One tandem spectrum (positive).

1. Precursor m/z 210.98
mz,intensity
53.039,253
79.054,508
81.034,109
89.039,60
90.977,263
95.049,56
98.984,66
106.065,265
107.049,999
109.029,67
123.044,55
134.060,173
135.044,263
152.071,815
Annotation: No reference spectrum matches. No confident formula. RT = 21.0 min

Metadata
Instrument: Q Exactive
Sample: method: MS/MS fragmentation, positive mode; material: metabolite standard mixture 3 (sugars, organic acids, phosphates, nucleotides); run type: standard
Data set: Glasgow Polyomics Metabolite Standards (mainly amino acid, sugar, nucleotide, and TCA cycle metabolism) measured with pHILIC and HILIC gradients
Tags: Metabolite Standards, Reference Compounds, Amino acids, Sugars, TCA cycle intermediates, pHILIC
